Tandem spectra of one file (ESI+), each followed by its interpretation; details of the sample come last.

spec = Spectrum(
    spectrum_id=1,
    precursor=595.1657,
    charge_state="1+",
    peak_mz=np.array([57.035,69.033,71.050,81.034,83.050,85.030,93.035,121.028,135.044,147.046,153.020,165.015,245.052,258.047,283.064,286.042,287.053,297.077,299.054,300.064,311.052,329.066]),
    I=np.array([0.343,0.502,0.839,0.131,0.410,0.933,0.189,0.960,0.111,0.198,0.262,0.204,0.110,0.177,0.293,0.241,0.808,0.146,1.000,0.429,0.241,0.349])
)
The ion is C27H31O15+.

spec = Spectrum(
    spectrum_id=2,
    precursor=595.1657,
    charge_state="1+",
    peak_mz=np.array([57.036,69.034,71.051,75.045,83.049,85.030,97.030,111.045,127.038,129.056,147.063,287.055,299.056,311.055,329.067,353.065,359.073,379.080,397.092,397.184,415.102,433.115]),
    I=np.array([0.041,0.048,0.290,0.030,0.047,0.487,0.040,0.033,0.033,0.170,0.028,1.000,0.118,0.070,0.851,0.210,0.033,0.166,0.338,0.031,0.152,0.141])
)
The ion is C27H31O15+.

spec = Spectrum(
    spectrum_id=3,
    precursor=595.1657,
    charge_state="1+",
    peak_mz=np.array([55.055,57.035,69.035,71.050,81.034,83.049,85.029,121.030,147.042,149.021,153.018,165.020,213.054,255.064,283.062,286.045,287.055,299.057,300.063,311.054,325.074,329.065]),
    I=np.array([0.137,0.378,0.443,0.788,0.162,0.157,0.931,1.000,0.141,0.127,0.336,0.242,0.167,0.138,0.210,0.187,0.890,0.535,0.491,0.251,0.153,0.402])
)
The ion is C27H31O15+.

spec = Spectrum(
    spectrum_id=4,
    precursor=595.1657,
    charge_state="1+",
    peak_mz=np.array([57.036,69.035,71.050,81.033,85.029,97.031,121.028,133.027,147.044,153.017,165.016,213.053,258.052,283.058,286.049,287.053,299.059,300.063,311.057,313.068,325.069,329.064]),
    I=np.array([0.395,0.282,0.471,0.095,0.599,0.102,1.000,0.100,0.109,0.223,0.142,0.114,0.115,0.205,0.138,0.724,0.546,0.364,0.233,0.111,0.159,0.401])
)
The ion is C27H31O15+.

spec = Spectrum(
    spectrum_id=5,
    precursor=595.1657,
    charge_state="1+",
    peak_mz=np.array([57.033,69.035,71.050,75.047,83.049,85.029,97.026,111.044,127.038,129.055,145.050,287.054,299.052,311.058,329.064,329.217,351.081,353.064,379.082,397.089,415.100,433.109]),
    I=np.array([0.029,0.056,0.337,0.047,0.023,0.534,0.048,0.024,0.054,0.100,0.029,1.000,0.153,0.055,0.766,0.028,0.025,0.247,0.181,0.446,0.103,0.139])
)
The ion is C27H31O15+.

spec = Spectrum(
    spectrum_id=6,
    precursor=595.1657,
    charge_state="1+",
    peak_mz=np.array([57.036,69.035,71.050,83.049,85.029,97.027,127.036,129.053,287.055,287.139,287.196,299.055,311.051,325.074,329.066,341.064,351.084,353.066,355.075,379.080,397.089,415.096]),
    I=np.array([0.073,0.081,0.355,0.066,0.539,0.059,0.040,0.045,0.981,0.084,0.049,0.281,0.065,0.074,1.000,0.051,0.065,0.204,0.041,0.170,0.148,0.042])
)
The ion is C27H31O15+. This scan alone may not settle the call.
Annotated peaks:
  353.066 = C19H13O7+
  329.066 = C17H13O7+
  299.055 = C16H11O6+
  287.055 = C15H11O6+
  85.029 = C4H5O2+
  83.049 = C5H7O+

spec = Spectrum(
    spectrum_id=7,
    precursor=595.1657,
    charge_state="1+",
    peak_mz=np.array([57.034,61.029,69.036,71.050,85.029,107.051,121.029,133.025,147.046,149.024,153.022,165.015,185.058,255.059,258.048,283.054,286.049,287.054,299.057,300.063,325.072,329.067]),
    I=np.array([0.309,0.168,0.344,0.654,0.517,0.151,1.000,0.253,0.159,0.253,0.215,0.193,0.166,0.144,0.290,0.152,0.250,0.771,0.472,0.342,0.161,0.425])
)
The ion is C27H31O15+.

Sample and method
Organism or sample type: Ginkgo biloba
Instrument: 6520B Q-TOF LC/MS
Study design: A spectral library of purified compounds isolated from Ginkgo biloba leaf, each run being one pure compound measured by MS/MS. There is no experimental comparison between conditions.
Sample: run type: standard
Data set: MS/MS spectra of 48 purified compounds from Ginkgo Biloba
